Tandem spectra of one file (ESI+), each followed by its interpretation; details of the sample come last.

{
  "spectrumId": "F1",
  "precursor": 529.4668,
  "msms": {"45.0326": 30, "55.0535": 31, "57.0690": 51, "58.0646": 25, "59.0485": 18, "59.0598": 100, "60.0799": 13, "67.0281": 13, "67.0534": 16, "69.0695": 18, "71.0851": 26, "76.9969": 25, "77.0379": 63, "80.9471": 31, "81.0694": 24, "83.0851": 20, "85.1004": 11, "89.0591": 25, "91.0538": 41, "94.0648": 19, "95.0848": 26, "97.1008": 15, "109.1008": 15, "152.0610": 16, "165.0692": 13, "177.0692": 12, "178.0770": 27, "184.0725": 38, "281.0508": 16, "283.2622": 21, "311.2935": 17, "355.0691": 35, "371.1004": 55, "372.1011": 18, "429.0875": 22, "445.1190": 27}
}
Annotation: By mass alone: 94.0648 C6H8N+, 83.0851 C6H11+, 71.0851 C5H11+. Formula: undetermined. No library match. Eluted at 19.9 min.

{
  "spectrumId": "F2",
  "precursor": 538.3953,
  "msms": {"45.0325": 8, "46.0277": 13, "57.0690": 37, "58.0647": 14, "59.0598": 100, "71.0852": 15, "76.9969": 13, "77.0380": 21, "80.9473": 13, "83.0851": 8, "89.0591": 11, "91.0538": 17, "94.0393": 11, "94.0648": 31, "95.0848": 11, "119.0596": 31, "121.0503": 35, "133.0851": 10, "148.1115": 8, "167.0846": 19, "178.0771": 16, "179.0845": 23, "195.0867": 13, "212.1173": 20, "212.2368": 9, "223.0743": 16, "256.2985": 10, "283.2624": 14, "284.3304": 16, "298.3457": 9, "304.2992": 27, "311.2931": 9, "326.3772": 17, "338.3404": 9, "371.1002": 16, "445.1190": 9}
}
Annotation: By mass alone: 94.0648 C6H8N+, 71.0852 C5H11+, 58.0647 C3H8N+. Formula: undetermined. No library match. Eluted at 20.0 min.

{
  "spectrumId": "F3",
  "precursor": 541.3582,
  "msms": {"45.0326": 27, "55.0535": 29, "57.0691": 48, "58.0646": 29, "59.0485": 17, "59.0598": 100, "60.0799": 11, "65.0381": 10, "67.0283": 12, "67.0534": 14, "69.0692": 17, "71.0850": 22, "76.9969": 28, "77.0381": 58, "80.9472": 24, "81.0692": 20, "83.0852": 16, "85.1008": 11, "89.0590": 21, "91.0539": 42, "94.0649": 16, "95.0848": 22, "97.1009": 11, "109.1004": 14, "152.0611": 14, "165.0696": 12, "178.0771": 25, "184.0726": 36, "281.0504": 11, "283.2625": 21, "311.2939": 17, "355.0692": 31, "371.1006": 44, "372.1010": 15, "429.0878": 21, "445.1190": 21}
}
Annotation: By mass alone: 94.0649 C6H8N+, 91.0539 C7H7+, 83.0852 C6H11+. Formula: undetermined. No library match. Eluted at 20.0 min.

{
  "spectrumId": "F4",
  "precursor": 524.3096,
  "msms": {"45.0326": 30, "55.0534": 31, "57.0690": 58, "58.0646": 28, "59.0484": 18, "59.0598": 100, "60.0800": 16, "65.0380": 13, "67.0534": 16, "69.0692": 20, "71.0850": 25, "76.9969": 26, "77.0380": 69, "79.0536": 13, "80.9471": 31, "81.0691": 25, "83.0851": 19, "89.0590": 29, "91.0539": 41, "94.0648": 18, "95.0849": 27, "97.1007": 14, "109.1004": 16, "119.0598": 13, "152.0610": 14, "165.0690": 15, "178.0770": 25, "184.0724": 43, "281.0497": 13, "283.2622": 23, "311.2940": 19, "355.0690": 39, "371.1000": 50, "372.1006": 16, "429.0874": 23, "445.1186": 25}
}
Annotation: By mass alone: 94.0648 C6H8N+, 91.0539 C7H7+, 83.0851 C6H11+. Formula: undetermined. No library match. Eluted at 20.0 min.

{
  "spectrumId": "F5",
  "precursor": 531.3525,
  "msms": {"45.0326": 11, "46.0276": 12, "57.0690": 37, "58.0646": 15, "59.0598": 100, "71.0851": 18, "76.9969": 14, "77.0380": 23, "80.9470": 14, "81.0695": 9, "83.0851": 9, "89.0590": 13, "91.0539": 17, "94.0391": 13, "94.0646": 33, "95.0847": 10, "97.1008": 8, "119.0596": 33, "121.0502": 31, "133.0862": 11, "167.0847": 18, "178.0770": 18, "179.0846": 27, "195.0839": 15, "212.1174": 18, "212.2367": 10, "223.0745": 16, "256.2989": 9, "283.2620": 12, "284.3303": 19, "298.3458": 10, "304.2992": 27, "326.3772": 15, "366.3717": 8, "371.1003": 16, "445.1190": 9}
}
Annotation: By mass alone: 97.1008 C7H13+, 91.0539 C7H7+, 81.0695 C6H9+. Formula: undetermined. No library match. Eluted at 20.0 min.

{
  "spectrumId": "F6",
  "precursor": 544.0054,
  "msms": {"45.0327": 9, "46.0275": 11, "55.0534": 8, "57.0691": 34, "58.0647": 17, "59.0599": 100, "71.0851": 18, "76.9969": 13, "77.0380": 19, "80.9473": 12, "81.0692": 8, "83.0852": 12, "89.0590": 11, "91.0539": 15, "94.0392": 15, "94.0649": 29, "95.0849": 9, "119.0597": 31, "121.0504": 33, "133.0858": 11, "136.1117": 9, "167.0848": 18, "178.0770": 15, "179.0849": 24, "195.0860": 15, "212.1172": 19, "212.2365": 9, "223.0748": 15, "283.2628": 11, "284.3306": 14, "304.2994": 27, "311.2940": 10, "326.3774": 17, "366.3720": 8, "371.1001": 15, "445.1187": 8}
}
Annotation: By mass alone: 94.0649 C6H8N+, 91.0539 C7H7+, 58.0647 C3H8N+. Formula: undetermined. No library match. Eluted at 20.0 min.

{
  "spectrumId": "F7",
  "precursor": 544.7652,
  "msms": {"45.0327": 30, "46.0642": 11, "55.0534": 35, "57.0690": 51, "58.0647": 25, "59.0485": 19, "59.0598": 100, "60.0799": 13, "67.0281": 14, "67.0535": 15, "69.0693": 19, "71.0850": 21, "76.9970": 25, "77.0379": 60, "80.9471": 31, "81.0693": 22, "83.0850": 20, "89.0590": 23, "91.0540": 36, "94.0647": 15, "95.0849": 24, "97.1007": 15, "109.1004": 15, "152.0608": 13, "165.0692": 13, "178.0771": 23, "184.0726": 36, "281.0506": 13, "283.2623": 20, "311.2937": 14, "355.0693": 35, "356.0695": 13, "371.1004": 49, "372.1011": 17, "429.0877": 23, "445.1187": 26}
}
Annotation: By mass alone: 91.0540 C7H7+. Formula: undetermined. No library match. Eluted at 19.9 min.

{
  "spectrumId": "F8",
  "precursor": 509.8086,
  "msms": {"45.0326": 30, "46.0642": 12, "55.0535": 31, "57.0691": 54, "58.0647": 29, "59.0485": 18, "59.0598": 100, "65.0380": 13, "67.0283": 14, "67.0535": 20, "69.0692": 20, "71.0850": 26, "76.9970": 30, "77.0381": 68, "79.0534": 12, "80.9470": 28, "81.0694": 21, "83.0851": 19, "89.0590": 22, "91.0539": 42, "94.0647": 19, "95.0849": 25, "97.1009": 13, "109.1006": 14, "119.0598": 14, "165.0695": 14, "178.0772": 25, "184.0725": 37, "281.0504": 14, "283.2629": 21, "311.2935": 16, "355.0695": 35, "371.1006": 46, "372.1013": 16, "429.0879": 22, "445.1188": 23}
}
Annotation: By mass alone: 97.1009 C7H13+, 91.0539 C7H7+. Formula: undetermined. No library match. Eluted at 20.0 min.

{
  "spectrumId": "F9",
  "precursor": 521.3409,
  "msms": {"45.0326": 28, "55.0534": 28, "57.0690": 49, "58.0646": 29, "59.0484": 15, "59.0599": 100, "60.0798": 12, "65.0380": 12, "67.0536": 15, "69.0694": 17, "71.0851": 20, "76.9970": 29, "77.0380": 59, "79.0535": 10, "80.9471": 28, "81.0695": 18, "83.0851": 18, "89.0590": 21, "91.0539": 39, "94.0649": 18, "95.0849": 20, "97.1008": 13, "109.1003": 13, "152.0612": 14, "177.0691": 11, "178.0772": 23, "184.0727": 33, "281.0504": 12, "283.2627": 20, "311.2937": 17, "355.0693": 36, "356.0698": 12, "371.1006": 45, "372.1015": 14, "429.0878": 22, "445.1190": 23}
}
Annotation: By mass alone: 91.0539 C7H7+, 83.0851 C6H11+, 81.0695 C6H9+. Formula: undetermined. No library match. Eluted at 20.0 min.

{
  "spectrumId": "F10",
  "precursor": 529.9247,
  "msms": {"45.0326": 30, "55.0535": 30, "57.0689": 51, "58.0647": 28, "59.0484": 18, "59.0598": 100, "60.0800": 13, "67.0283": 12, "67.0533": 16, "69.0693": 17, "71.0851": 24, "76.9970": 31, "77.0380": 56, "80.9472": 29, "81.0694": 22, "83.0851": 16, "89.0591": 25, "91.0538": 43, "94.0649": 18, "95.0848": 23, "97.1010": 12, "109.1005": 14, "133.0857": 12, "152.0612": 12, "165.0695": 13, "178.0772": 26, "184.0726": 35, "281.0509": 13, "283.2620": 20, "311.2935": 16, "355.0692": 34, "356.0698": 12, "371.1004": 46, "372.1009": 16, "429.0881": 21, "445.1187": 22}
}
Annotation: By mass alone: 94.0649 C6H8N+, 83.0851 C6H11+, 58.0647 C3H8N+. Formula: undetermined. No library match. Eluted at 20.0 min.

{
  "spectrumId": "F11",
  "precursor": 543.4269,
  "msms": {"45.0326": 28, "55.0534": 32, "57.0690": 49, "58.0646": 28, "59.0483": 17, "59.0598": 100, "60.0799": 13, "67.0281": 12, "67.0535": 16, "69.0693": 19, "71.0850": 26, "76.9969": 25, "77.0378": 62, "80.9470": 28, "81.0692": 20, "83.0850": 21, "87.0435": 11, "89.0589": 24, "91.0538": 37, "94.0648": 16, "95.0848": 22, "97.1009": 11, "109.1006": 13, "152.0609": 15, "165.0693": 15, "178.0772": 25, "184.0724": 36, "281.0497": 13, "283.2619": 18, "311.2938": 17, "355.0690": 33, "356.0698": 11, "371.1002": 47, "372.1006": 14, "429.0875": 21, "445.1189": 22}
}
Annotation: By mass alone: 97.1009 C7H13+, 94.0648 C6H8N+. Formula: undetermined. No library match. Eluted at 19.9 min.

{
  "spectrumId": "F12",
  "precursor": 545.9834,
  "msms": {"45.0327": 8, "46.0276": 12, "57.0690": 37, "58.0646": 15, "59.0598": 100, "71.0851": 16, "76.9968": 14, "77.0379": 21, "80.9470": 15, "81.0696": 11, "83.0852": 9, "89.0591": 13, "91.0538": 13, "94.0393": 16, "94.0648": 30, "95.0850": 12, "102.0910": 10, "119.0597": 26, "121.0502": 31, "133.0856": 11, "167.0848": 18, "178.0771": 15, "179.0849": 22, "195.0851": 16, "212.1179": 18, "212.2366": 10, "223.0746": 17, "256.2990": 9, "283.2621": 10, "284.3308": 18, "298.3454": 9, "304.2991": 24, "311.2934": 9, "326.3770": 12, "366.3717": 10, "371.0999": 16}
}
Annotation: By mass alone: 94.0648 C6H8N+, 91.0538 C7H7+, 81.0696 C6H9+. Formula: undetermined. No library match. Eluted at 20.0 min.

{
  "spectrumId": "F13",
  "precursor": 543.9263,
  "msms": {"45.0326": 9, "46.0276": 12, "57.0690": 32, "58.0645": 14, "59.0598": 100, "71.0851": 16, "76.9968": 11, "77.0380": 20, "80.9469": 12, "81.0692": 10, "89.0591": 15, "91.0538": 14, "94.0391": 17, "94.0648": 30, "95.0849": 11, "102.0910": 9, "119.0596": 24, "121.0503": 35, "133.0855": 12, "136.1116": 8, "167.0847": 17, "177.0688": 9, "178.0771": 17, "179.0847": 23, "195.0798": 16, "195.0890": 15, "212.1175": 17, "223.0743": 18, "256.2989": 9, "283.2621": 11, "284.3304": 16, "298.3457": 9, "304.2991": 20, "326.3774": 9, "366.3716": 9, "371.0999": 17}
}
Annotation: By mass alone: 102.0910 C5H12NO+, 94.0648 C6H8N+, 91.0538 C7H7+. Formula: undetermined. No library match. Eluted at 19.9 min.

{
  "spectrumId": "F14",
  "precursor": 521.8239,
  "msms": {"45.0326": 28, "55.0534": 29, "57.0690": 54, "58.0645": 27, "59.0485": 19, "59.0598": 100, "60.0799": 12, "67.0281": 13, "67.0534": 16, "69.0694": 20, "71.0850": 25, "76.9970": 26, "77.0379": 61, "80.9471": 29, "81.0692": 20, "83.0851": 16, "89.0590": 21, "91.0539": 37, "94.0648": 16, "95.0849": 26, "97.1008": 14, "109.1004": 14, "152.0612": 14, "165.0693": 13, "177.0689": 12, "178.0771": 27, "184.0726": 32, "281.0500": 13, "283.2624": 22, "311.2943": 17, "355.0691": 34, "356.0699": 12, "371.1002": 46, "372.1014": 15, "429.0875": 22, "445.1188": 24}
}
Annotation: By mass alone: 97.1008 C7H13+, 94.0648 C6H8N+, 91.0539 C7H7+. Formula: undetermined. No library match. Eluted at 20.0 min.

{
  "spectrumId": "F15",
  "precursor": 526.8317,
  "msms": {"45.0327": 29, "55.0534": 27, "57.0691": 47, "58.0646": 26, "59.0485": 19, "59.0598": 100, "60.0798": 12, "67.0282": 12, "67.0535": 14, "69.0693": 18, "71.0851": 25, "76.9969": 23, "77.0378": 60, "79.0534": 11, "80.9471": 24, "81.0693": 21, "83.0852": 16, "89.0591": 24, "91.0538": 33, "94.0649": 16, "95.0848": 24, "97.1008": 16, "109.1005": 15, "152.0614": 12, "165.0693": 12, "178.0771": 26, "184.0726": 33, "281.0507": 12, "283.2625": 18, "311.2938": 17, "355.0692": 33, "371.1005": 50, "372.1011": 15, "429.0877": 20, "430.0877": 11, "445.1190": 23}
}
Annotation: By mass alone: 94.0649 C6H8N+, 83.0852 C6H11+, 71.0851 C5H11+. Formula: undetermined. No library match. Eluted at 20.0 min.

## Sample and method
Species named by the depositors: Water
Material: river water passive sampler extract
Method: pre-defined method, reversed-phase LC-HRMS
Keywords: Network
Accession: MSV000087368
